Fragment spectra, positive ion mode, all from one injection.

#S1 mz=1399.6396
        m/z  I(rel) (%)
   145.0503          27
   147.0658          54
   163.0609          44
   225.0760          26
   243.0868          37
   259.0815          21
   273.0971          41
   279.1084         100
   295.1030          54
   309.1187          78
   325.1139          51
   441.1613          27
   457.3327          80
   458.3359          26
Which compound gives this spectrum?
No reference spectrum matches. No formula scored well. By mass alone: 163.0609 C6H11O5+, 147.0658 C6H11O4+, 145.0503 C6H9O4+. Eluted at 4.5 min.

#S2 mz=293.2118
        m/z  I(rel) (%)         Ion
    81.0703          56     C6H9+
    91.0553          81     C7H7+
    93.0708          57     C7H9+
    95.0861          47    C7H11+
   105.0704          95     C8H9+
   107.0863         100    C8H11+
   119.0858          73    C9H11+
   121.1025          45    C9H13+
   131.0849          62
   133.1015          70   C10H13+
   145.1028          51
   147.1179          47   C11H15+
   163.1118          56  C11H15O+
   275.2009          53 C18H27O2+
What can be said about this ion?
C18H29O3+; most likely C18H28O3 as [M+H]+. No structure assigned. Eluted at 4.5 min.

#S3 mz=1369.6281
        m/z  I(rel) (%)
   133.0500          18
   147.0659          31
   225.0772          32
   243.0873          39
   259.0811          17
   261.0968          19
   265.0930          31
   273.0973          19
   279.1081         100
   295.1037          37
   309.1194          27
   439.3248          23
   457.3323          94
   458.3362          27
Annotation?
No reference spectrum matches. No formula scored well. By mass alone: 147.0659 C6H11O4+. Eluted at 4.5 min.

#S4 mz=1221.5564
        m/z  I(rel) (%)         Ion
   133.0499           7   C5H9O4+
   147.0654           9  C6H11O4+
   225.0771          15 C11H13O5+
   243.0876          12 C11H15O6+
   265.0922           8 C10H17O8+
   279.1073          28
   411.3264           7 C28H43O2+
   421.3141           7
   439.3222          20 C29H43O3+
   440.3254           7
   457.3329         100 C29H45O4+
   458.3363          30
   503.3368           9 C30H47O6+
   567.3696           7
Annotation?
[M+H]+ of C57H88O28; a weak lead is CC1OC(OC2C(OC(=O)C34CCC(C)(C)CC3C3=CCC5C6(C)CC(O)C(OC7OC(C(=O)O)C(O)C(O)C7O)C(C)(C(=O)O)C6CCC5(C)C3(C)CC4)OCC(O)C2O)C(O)C(OC2OCC(O)(CO)C2O)C1OC1OCC(O)C(O)C1O or something close to it. Eluted at 4.6 min.

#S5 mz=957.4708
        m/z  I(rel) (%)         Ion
   129.0558           8   C6H9O3+
   147.0658          10  C6H11O4+
   187.1491           6   C14H19+
   203.1808           8   C15H23+
   279.1084           9 C11H19O8+
   393.3178          13  C28H41O+
   395.3322           8  C28H43O+
   411.3272          14 C28H43O2+
   413.3426           6 C28H45O2+
   421.3122          11 C29H41O2+
   439.3227          27 C29H43O3+
   440.3268           9
   457.3330         100 C29H45O4+
   458.3366          30
What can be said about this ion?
[M+H]+ of C47H72O20; a weak lead is CC1OC(OC2C(OC(=O)C34CCC(C)(C)CC3C3=CCC5C6(C)CC(O)C(OC7OC(C(=O)O)C(O)C(O)C7O)C(C)(C(=O)O)C6CCC5(C)C3(C)CC4)OCC(O)C2O)C(O)C(O)C1O or something close to it. Eluted at 4.6 min.
Possible structures for C47H72O20 [M+H]+ (probability): CC1OC(OC2C(OC(=O)C34CCC(C)(C)CC3C3=CCC5C6(C)CC(O)C(OC7OC(C(=O)O)C(O)C(O)C7O)C(C)(C(=O)O)C6CCC5(C)C3(C)CC4)OCC(O)C2O)C(O)C(O)C1O: 41%; Celosin H, CC1(C)CCC2(C(=O)OC3OC(CO)C(O)C(O)C3O)CCC3(C)C(=CCC4C5(C)CC(O)C(OC6OC(C(=O)O)C(O)C(OC7OCC(O)C(O)C7O)C6O)C(C)(C=O)C5CCC43C)C2C1: 3%; CC1OC(OC(=O)C23CCC(C)(C)CC2C2=CCC4C5(C)CC(O)C(OC6OC(C(=O)O)C(O)C(O)C6O)C(C)(C(=O)O)C5CCC4(C)C2(C)CC3)C(OC2OCC(O)C(O)C2O)C(O)C1O (in silico): 3%; none of these: 53%

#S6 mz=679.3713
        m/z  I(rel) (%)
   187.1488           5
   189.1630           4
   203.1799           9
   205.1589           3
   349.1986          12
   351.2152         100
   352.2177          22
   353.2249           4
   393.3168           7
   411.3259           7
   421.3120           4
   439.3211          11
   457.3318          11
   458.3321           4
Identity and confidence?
Ion formula probably C36H55O12+. Eluted at 4.6 min.

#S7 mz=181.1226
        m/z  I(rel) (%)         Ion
    79.0555          25     C6H7+
    91.0553          48     C7H7+
    93.0704          70     C7H9+
    95.0863          25    C7H11+
   105.0712          59     C8H9+
   107.0863         100    C8H11+
   119.0861          31    C9H11+
   121.0651          20    C8H9O+
   121.1017          50    C9H13+
   135.1177          84   C10H15+
   139.0737          16
   145.1019          44   C11H13+
   163.1118          57  C11H15O+
   181.1229          46 C11H17O2+ (precursor)
What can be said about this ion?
C11H17O2+; most likely C11H16O2 as [M+H]+. No structure assigned. Eluted at 4.6 min.

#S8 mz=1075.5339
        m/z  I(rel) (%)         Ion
   111.0449          17   C6H7O2+
   129.0538          17
   133.0510          13   C5H9O4+
   147.0652          28  C6H11O4+
   177.0538          12
   225.0756          13
   243.0874          20 C11H15O6+
   261.0979          13 C11H17O7+
   279.1077          44 C11H19O8+
   411.3232          12
   439.3192          33
   457.3322         100 C29H45O4+
   458.3365          39
   471.3461          14
Which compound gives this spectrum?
[M+H]+ of C52H82O23; a weak lead is 3-Glu-28-Xyl(1-4)Rha(1-2)Ara Medicagenic acid (NMR), CC1OC(OC2C(OC(=O)C34CCC(C)(C)CC3C3=CCC5C6(C)CC(O)C(OC7OC(CO)C(O)C(O)C7O)C(C)(C(=O)O)C6CCC5(C)C3(C)CC4)OCC(O)C2O)C(O)C(O)C1OC1OCC(O)C(O)C1O or something close to it. Eluted at 4.6 min.
Possible structures for C52H82O23 [M+H]+ (probability): 3-Glu-28-Xyl(1-4)Rha(1-2)Ara Medicagenic acid (NMR), CC1OC(OC2C(OC(=O)C34CCC(C)(C)CC3C3=CCC5C6(C)CC(O)C(OC7OC(CO)C(O)C(O)C7O)C(C)(C(=O)O)C6CCC5(C)C3(C)CC4)OCC(O)C2O)C(O)C(O)C1OC1OCC(O)C(O)C1O: 51%; CC1OC(OC2C(OC(=O)C34CCC(C)(C)CC3C3=CCC5C6(C)CC(O)C(O)C(C)(C(=O)O)C6CCC5(C)C3(C)CC4)OC(CO)C(O)C2O)C(O)C(OC2OCC(O)(CO)C2O)C1OC1OCC(O)C(O)C1O: 8%; CC1OC(OC2C(OC(=O)C34CCC(C)(C)CC3C3=CCC5C6(C)CC(O)C(OC7OC(CO)C(O)C(O)C7O)C(C)(C(=O)O)C6CCC5(C)C3(C)CC4)OC(CO)C2O)C(O)C(O)C1OC1OC(CO)C(O)C1O: 5%; none of these: 36%

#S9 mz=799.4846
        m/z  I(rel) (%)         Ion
   141.0190          15   C6H5O4+
   145.0504          10   C6H9O4+
   163.0610           8  C6H11O5+
   177.1638           7   C13H21+
   187.1493           7   C14H19+
   195.1759          12  C13H23O+
   229.1962           8   C17H25+
   231.2115          20   C17H27+
   425.3792         100  C30H49O+
   426.3839          34
   437.3401          10
   443.3884          10 C30H51O2+
   455.3513          19
   456.3560           8
Best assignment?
C42H71O14+; most likely C42H70O14 as [M+H]+. No structure assigned. Eluted at 4.7 min.

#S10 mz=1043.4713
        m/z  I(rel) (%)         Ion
   147.0665          18  C6H11O4+
   203.1793          18   C15H23+
   263.0405          29  C9H11O9+
   393.3156          16  C28H41O+
   395.3325          12  C28H43O+
   411.3275          14 C28H43O2+
   421.3482          36  C30H45O+
   439.3226          37 C29H43O3+
   457.3329         100 C29H45O4+
   458.3363          32
   507.3460          14
   525.3589          49
   526.3647          15
   543.3718          14
Best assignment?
Ion formula probably C50H75O23+. Eluted at 4.7 min.

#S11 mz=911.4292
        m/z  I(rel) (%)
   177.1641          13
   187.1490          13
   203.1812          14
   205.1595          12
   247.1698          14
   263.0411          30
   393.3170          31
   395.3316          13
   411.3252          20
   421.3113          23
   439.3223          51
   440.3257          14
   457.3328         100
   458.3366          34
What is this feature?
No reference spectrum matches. No formula scored well. Eluted at 4.7 min.

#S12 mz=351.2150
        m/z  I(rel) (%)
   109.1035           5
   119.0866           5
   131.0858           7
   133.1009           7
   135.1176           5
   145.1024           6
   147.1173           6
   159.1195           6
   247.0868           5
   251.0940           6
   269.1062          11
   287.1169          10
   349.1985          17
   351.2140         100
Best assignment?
Ion formula probably C18H32NaO5+. This scan alone may not settle the call. Eluted at 4.7 min.

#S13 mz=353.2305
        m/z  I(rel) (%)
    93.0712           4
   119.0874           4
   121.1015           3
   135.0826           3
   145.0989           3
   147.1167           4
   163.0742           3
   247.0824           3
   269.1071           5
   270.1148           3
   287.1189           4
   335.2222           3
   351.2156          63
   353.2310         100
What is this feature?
Ion formula probably C18H34NaO5+. Eluted at 4.7 min.

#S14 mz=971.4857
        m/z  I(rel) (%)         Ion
   129.0556          10   C6H9O3+
   141.0186          16   C6H5O4+
   147.0656          10  C6H11O4+
   159.0294           7   C6H7O5+
   163.0609           6  C6H11O5+
   275.1655           9 C17H23O3+
   411.2905          17 C27H39O3+
   433.3112           8 C30H41O2+
   439.3214          18 C29H43O3+
   451.3217          67 C30H43O3+
   452.3255          21
   469.3321         100 C30H45O4+
   470.3357          35
   627.3531           9 C36H51O9+
What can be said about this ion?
[M+H]+ of C48H74O20; a weak lead is CC1OC(OC2C(OC3C(OC4CCC5(C)C(CCC6(C)C5CC=C5C7CC(C)(C(=O)O)CC(=O)C7(C)CCC56C)C4(C)CO)OC(C(=O)O)C(O)C3O)OC(CO)C(O)C2O)C(O)C(O)C1O or something close to it. Class: Prenol lipids. Eluted at 4.8 min.

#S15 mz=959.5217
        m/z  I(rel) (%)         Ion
   129.0544          21   C6H9O3+
   141.0183          24   C6H5O4+
   147.0651          21  C6H11O4+
   159.0292          17   C6H7O5+
   409.3444          21
   419.3318          48  C30H43O+
   421.3471          35  C30H45O+
   437.3417         100 C30H45O2+
   438.3456          32
   439.3564          62
   440.3616          21
   453.3358          22
   455.3521          36 C30H47O3+
   457.3670          37
What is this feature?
[M+H]+ of C48H78O19; a weak lead is CC1OC(OC2C(OC3C(OC4CCC5(C)C(CCC6(C)C5CC=C5C7CC(C)(CO)CC(O)C7(C)CCC56C)C4(C)CO)OC(C(=O)O)C(O)C3O)OC(CO)C(O)C2O)C(O)C(O)C1O or something close to it. Eluted at 4.9 min.
Possible structures for C48H78O19 [M+H]+ (probability): CC1OC(OC2C(OC3C(OC4CCC5(C)C(CCC6(C)C5CC=C5C7CC(C)(CO)CC(O)C7(C)CCC56C)C4(C)CO)OC(C(=O)O)C(O)C3O)OC(CO)C(O)C2O)C(O)C(O)C1O: 15%; soyasaponin A3, CC1OC(OC2C(OC3C(OC4CCC5(C)C(CCC6(C)C5CC=C5C7CC(C)(C)C(O)C(O)C7(C)CCC56C)C4(C)CO)OC(C(=O)O)C(O)C3O)OC(CO)C(O)C2O)C(O)C(O)C1O: 12%; none of these: 73%

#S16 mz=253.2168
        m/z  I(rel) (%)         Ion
    79.0557          32
    81.0709          23     C6H9+
    91.0550          43     C7H7+
    93.0703          43     C7H9+
    95.0865          52    C7H11+
   105.0706          30     C8H9+
   107.0855          24    C8H11+
   119.0854          34    C9H11+
   121.0286          95
   121.1014          21    C9H13+
   131.0858          28   C10H11+
   133.1018          25   C10H13+
   147.1172          20
   149.0601         100
What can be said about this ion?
Ion formula probably C16H29O2+. This spectrum alone may not be enough to confirm it. Eluted at 4.9 min.

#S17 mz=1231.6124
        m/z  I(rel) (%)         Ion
   145.0504          82   C6H9O4+
   147.0653           9  C6H11O4+
   177.1645          10   C13H21+
   189.1638           9   C14H21+
   217.1953          19   C16H25+
   307.1017          12
   405.3532          27   C30H45+
   423.3636         100  C30H47O+
   424.3664          32
   441.3735          18 C30H49O2+
   567.4051           9
   599.3976          10
   617.4057          17
   618.4083           9
Best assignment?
C60H95O26+; most likely C60H94O26 as [M+H]+. No structure assigned. Eluted at 4.9 min.
Possible structures for C60H94O26 [M+H]+ (probability): CC1=C(OC2OC(CO)C(O)C(O)C2O)C(=O)CC(OC2CC(C)(C)CC3C4=CCC5C6(C)CCC(OC7OC(C(=O)O)C(O)C(O)C7OC7OC(CO)C(O)C(O)C7OC7OC(C)C(O)C(O)C7O)C(C)(CO)C6CCC5(C)C4(C)CCC23C)O1: 18%; none of these: 82%

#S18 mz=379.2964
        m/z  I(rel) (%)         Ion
    81.0712          23     C6H9+
   143.0867          25   C11H11+
   147.0814          63  C10H11O+
   151.0764          26  C9H11O2+
   161.0961          25  C11H13O+
   163.0770          40 C10H11O2+
   175.0766          34 C11H11O2+
   175.1120          46  C12H15O+
   203.1070          24 C13H15O2+
   245.1906          37  C17H25O+
   255.1736          25
   273.1840          39
   344.2592         100 C22H34NO2+
   361.2863          90 C22H37N2O2+
What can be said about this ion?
C22H39N2O3+; most likely C22H38N2O3 as [M+H]+. No structure assigned. Eluted at 4.9 min.

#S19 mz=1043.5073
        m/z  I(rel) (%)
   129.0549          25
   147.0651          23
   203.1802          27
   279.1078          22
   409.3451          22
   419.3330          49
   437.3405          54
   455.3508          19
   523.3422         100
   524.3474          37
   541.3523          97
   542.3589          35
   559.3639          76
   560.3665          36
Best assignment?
C51H79O22+; most likely C51H78O22 as [M+H]+. No structure assigned. Eluted at 4.9 min.

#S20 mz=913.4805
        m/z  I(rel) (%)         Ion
   111.0449          12   C6H7O2+
   115.0393          14   C5H7O3+
   129.0553          17   C6H9O3+
   147.0659          28  C6H11O4+
   203.1795          19   C15H23+
   225.0762          23 C11H13O5+
   243.0872          21 C11H15O6+
   279.1081          45 C11H19O8+
   393.3138          16
   411.3271          16 C28H43O2+
   421.3137          12
   439.3215          32 C29H43O3+
   457.3327         100 C29H45O4+
   458.3353          32
Which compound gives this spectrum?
C46H73O18+; most likely C46H72O18 as [M+H]+. No structure assigned. Eluted at 5.0 min.
Possible structures for C46H72O18 [M+H]+ (probability): CC1OC(OC2C(OC(=O)C34CCC(C)(C)CC3C3=CCC5C6(C)CC(O)C(O)C(C)(C(=O)O)C6CCC5(C)C3(C)CC4)OCC(O)C2O)C(O)C(O)C1OC1OCC(O)C(O)C1O: 45%; CC1OC(OC2C(OC(=O)C34CCC(C)(C)CC3C3=CCC5C6(C)CC(O)C(OC7OCC(O)C(O)C7O)C(C)(C(=O)O)C6CCC5(C)C3(C)CC4)OCC(O)C2O)C(O)C(O)C1O (in silico): 6%; none of these: 49%

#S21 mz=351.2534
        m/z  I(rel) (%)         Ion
    91.0555          55     C7H7+
   105.0707          63     C8H9+
   107.0867          49    C8H11+
   109.1012          30    C8H13+
   119.0869          66    C9H11+
   121.1025          41    C9H13+
   133.1005          47
   145.1018          31   C11H13+
   147.1160          47
   159.1167          36   C12H15+
   161.1328          27   C12H17+
   185.1307          35
   259.2063          30  C18H27O+
   349.2038         100
Which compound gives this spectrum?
The ion is C21H35O4+. Eluted at 5.0 min.
Possible structures (probability): Tetrahydrocorticosterone, CC12CC(O)C3C(CCC4CC(O)CCC43C)C1CCC2C(=O)CO as [M+H]+: 10%; Pregnanetriolone, CC(O)C1(O)CCC2C3CCC4CC(O)CCC4(C)C3C(=O)CC21C as [M+H]+: 6%; Beta-Cortol, CC12CCC(O)CC1CCC1C2C(O)CC2(C)C1CCC2(O)C(O)CO as [M+H-H2O]+: 6%; none of these: 78%

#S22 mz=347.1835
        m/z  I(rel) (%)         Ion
    79.0557           7
    91.0568           4
    93.0705           4     C7H9+
    95.0856           8    C7H11+
   105.0692           7
   109.1018          12    C8H13+
   119.0865           5    C9H11+
   131.0871           6   C10H11+
   133.1032           6
   135.1179           6   C10H15+
   145.1018           5   C11H13+
   155.1070           8  C9H15O2+
   177.1228           4
   347.1836         100 C18H28NaO5+ (precursor)
What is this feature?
Ion formula probably C18H28NaO5+. Eluted at 5.1 min.

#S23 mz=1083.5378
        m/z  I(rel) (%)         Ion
   127.0395         100   C6H7O3+
   129.0554          14   C6H9O3+
   145.0500          40   C6H9O4+
   147.0653          17  C6H11O4+
   419.3311          43  C30H43O+
   420.3345          16
   423.3625          49  C30H47O+
   437.3426          80 C30H45O2+
   438.3459          27
   455.3496          16
   563.3735          16
   581.3859          38
   582.3848          15
   599.3935          23
Identity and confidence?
[M+H]+ of C54H82O22; a weak lead is CC1=C(O)C(=O)CC(OC2CC(C)(C)CC3C4=CCC5C6(C)CCC(OC7OC(C(=O)O)C(O)C(O)C7OC7OC(CO)C(O)C(O)C7OC7OC(C)C(O)C(O)C7O)C(C)(CO)C6CCC5(C)C4(C)CCC23C=O)O1 or something close to it. Eluted at 5.1 min.
Possible structures (probability): CC1=C(O)C(=O)CC(OC2CC(C)(C)CC3C4=CCC5C6(C)CCC(OC7OC(C(=O)O)C(O)C(O)C7OC7OC(CO)C(O)C(O)C7OC7OC(C)C(O)C(O)C7O)C(C)(CO)C6CCC5(C)C4(C)CCC23C=O)O1 as [M+H]+: 16%; CC1OC(OC2C(OC3C(OC4CCC5(C)C(CCC6(C)C5CC=C5C7CC(C)(COC8OC(CO)C(O)C(O)C8O)CC(=O)C7(C)CCC56C)C4(C)CO)OC(C(=O)O)C(O)C3O)OC(CO)C(O)C2O)C(O)C(O)C1O as [M+H-2H2O]+: 3%; none of these: 81%

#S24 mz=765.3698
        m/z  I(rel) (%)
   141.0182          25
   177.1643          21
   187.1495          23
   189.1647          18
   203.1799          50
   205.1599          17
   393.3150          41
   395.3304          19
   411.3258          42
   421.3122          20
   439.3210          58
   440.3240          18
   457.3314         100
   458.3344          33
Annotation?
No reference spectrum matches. No formula scored well. Eluted at 5.2 min.

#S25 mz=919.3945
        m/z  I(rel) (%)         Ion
   126.9999           6 C3H4NaO4+
   145.0489           6
   285.0238           6 C9H10NaO9+
   313.0535          44 C11H14NaO9+
   314.0566           6
   417.0643         100 C14H18NaO13+
   418.0692          11
   421.3474           7
   423.3636           4  C30H47O+
   439.3578           4
   525.3141          14
   526.3231           5
   787.3527          11 C39H56NaO15+
   919.3929          67 C44H64NaO19+ (precursor)
What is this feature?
Ion formula probably C44H64NaO19+. Eluted at 5.2 min.

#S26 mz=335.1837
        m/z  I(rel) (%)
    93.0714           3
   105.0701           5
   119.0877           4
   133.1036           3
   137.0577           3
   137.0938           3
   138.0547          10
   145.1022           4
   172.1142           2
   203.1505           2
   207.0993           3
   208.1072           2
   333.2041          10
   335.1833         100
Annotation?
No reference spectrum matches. No formula scored well. By mass alone: 145.1022 C11H13+, 105.0701 C8H9+. Eluted at 5.3 min.

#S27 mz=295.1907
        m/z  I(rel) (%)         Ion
    81.0706          13     C6H9+
    91.0558          10
    93.0693          12     C7H9+
    95.0874          11
   105.0702          12     C8H9+
   107.0862          11    C8H11+
   109.0655          10    C7H9O+
   111.0441           9   C6H7O2+
   119.0868          11    C9H11+
   131.0862          10   C10H11+
   137.0602         100   C8H9O2+
   138.0641           9
   147.1177          13   C11H15+
   151.1135          12
What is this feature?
C17H27O4+; most likely C17H26O4 as [M+H]+. No structure assigned. Eluted at 5.3 min.

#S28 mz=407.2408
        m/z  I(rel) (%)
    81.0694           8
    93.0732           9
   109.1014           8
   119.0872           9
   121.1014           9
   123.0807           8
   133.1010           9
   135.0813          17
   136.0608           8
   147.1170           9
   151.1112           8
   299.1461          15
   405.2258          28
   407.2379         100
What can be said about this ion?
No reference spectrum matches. No formula scored well. By mass alone: 147.1170 C11H15+, 135.0813 C9H11O+, 123.0807 C8H11O+, 121.1014 C9H13+, 109.1014 C8H13+. Eluted at 5.4 min.

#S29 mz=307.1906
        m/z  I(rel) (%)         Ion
    79.0556          45
    91.0542          38     C7H7+
    93.0698          26     C7H9+
   105.0704          34     C8H9+
   107.0492          69    C7H7O+
   107.0867          66    C8H11+
   117.0697          37     C9H9+
   135.0812         100   C9H11O+
   159.0806          59  C11H11O+
   163.0770          49 C10H11O2+
   177.0907          35 C11H13O2+
   233.1542          25 C15H21O2+
   271.1679          38
   289.1799          82 C18H25O3+
Annotation?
Tentatively the lipid FA 18:5;O2 (C18H26O4, [M+H]+). Eluted at 5.4 min.

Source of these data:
Source given for the study: Rhinoceros
Acquired on: maXis
Preparation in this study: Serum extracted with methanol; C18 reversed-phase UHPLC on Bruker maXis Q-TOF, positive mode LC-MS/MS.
Study: SD Zoo - Rhino serum - 2020
